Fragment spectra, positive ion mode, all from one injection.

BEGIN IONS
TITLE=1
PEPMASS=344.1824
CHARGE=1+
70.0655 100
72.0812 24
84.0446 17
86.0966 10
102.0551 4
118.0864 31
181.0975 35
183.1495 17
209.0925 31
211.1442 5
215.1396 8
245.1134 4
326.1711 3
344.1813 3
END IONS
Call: Tentatively Glu-Val-Pro, CC(C)C(NC(=O)C(N)CCC(=O)O)C(=O)N1CCCC1C(=O)O or a related isomer (C15H25N3O6, [M+H]+). It comes off at 206 s.
Fragment ions: 70.0655: C4H8N+ | 72.0812: C4H10N+ | 84.0446: C4H6NO+ | 86.0966: C5H12N+ | 102.0551: C4H8NO2+ | 118.0864: C5H12NO2+ | 181.0975: C9H13N2O2+ | 183.1495: C10H19N2O+ | 209.0925: C10H13N2O3+ | 211.1442: C11H19N2O2+ | 215.1396: C10H19N2O3+ | 344.1813: C15H26N3O6+ precursor
Chance of each structure for C15H25N3O6 [M+H]+: Glu-Pro-Val, CC(C)C(NC(=O)C1CCCN1C(=O)C(N)CCC(=O)O)C(=O)O: 0.25 | Glu-Val-Pro, CC(C)C(NC(=O)C(N)CCC(=O)O)C(=O)N1CCCC1C(=O)O: 0.12 | something else: 0.63

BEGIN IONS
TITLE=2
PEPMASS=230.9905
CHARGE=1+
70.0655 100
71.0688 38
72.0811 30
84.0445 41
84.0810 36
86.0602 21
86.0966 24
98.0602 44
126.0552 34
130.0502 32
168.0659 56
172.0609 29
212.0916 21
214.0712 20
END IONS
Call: Unknown. It comes off at 208 s.

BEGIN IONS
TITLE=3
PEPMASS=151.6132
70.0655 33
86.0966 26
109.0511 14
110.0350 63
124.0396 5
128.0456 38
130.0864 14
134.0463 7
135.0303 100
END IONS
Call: Unknown. It comes off at 210 s.

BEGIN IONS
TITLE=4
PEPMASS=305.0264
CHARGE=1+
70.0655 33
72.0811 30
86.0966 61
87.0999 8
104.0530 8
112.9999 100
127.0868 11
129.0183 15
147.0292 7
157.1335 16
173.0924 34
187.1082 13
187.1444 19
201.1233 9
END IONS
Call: Fragments with one fitting formula: 147.0292 C5H7O5+, 86.0966 C5H12N+, 72.0811 C4H10N+, 70.0655 C4H8N+. Often a marker: 86.0966 (leucine or isoleucine immonium), 70.0655 (proline immonium); isomers are possible. It comes off at 210 s.

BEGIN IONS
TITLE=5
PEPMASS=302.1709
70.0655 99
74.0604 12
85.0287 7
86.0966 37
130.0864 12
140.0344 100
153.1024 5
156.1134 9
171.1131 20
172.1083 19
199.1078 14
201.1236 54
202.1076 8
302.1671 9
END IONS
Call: Tentative composition C13H24N3O5+. It comes off at 217 s.
Fragment ions: 70.0655: C4H8N+ | 74.0604: C3H8NO+ | 85.0287: C4H5O2+ | 86.0966: C5H12N+ | 130.0864: C6H12NO2+ | 140.0344: C6H6NO3+ | 153.1024: C8H13N2O+ | 156.1134: C7H14N3O+ | 171.1131: C8H15N2O2+ | 172.1083: C7H14N3O2+ | 199.1078: C9H15N2O3+ | 201.1236: C9H17N2O3+ | 202.1076: C9H16NO4+

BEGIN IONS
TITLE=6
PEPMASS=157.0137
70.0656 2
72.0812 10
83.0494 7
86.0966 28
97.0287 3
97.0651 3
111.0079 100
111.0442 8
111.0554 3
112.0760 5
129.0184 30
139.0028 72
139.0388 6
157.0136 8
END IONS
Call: Losses from the precursor: H2O to 139.0028, CO to 129.0184, CH2O2 to 111.0079. Fragments with one fitting formula: 111.0079 C5H3O3+. It comes off at 227 s.

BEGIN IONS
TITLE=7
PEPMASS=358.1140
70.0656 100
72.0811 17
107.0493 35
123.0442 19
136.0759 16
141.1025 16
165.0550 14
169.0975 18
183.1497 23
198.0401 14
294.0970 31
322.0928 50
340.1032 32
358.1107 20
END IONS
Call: Tentative composition C15H20NO9+. It comes off at 227 s.
Fragment ions: 70.0656: C4H8N+ | 72.0811: C4H10N+ | 107.0493: C7H7O+ | 123.0442: C7H7O2+ | 136.0759: C8H10NO+ | 165.0550: C9H9O3+ | 198.0401: C8H8NO5+ | 294.0970: C14H16NO6+ (loss of CH2O2 + H2O) | 322.0928: C15H16NO7+ (loss of 2 H2O) | 340.1032: C15H18NO8+ (loss of H2O) | 358.1107: C15H20NO9+ precursor

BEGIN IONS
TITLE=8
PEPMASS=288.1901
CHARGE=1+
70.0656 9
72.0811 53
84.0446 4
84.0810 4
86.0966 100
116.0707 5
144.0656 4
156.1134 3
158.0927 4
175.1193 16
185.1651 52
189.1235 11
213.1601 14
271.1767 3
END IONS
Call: Fragments with one fitting formula: 86.0966 C5H12N+, 72.0811 C4H10N+, 70.0656 C4H8N+. Often a marker: 86.0966 (leucine or isoleucine immonium); isomers are possible. It comes off at 236 s.

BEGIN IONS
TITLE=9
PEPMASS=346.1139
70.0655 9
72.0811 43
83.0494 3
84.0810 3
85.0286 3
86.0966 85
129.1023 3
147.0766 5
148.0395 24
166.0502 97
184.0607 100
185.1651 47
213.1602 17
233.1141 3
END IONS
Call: Likely formula C14H19NO9 ([M+H]+, ion C14H20NO9+). It comes off at 246 s.
Fragment ions: 70.0655: C4H8N+ | 72.0811: C4H10N+ | 86.0966: C5H12N+ | 148.0395: C8H6NO2+ | 166.0502: C8H8NO3+ | 184.0607: C8H10NO4+

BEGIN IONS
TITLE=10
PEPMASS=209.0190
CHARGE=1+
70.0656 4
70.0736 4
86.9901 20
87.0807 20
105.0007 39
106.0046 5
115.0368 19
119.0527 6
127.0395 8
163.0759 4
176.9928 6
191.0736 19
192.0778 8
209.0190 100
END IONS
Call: Losses from the precursor: CH4O to 176.9928. It comes off at 256 s.

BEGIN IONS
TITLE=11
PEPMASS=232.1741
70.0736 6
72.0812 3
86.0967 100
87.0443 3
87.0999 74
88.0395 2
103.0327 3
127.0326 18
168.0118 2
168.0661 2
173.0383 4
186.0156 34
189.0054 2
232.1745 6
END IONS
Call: Ion formula C11H23N2O3+; adduct and structure open. What was isolated is the M+1 isotope of that ion. It comes off at 268 s.

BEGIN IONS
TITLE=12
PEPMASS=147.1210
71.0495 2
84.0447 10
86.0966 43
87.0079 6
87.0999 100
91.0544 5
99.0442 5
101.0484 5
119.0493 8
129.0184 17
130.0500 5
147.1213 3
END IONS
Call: Ion formula C7H16NO2+; adduct and structure open. What was isolated is the M+1 isotope of that ion. It comes off at 281 s.

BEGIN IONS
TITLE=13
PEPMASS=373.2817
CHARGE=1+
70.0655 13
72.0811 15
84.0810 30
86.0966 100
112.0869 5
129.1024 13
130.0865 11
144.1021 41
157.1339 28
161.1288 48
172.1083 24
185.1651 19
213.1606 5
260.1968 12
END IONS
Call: Likely formula C18H36N4O4 ([M+H]+, ion C18H37N4O4+). Class: Polypeptides. It comes off at 283 s.
Fragment ions: 70.0655: C4H8N+ | 72.0811: C4H10N+ | 84.0810: C5H10N+ | 86.0966: C5H12N+ | 112.0869: C5H10N3+ | 129.1024: C6H13N2O+ | 130.0865: C6H12NO2+ | 144.1021: C7H14NO2+ | 157.1339: C8H17N2O+ | 161.1288: C7H17N2O2+ | 172.1083: C7H14N3O2+ | 185.1651: C10H21N2O+ | 213.1606: C11H21N2O2+ | 260.1968: C12H26N3O3+

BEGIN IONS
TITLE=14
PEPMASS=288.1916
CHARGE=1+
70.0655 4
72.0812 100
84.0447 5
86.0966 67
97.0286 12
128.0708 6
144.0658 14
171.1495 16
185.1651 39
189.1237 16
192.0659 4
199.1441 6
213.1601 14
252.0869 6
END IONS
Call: Tentatively Ile-Val-Gly, CCC(C)C(N)C(=O)NC(C(=O)NCC(=O)O)C(C)C or a related isomer (C13H25N3O4, [M+H]+). It comes off at 286 s.
Fragment ions: 72.0812: C4H10N+ | 84.0447: C4H6NO+ | 86.0966: C5H12N+ | 97.0286: C5H5O2+ | 128.0708: C6H10NO2+ | 144.0658: C6H10NO3+ | 171.1495: C9H19N2O+ | 185.1651: C10H21N2O+ | 189.1237: C8H17N2O3+ (loss of C5H9NO) | 199.1441: C10H19N2O2+ (loss of C3H7NO2) | 213.1601: C11H21N2O2+ (loss of C2H5NO2)
Chance of each structure for C13H25N3O4 [M+H]+: Ile-Val-Gly, CCC(C)C(N)C(=O)NC(C(=O)NCC(=O)O)C(C)C: 0.43 | Val-Ile-Gly, CCC(C)C(NC(=O)C(N)C(C)C)C(=O)NCC(=O)O: 0.04 | something else: 0.53

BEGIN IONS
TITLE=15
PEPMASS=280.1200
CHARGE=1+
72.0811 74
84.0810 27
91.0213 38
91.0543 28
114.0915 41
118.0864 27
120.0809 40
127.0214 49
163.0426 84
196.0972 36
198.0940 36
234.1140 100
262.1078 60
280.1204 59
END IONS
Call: Losses from the precursor: CH2O2 to 234.1140. Fragments with one fitting formula: 120.0809 C8H10N+, 118.0864 C5H12NO2+, 114.0915 C6H12NO+, 91.0543 C7H7+, 84.0810 C5H10N+, 72.0811 C4H10N+. Often a marker: 120.0809 (phenylalanine immonium), 91.0543 (benzyl or tropylium), 84.0810 (lysine or pipecolate immonium); isomers are possible. It comes off at 287 s.

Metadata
Source: Solanum lycopersicum
Instrument: Q Exactive
Preparation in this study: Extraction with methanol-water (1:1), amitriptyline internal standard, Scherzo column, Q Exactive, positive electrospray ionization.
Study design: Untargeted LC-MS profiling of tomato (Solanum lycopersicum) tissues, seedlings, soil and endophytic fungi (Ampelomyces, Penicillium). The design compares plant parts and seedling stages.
Sample metadata: material: Endocarp; extract: methanol-water (1:1); method: Scherzo column, positive ESI, Q Exactive
Title: Tomato Endophyte Positive Mode
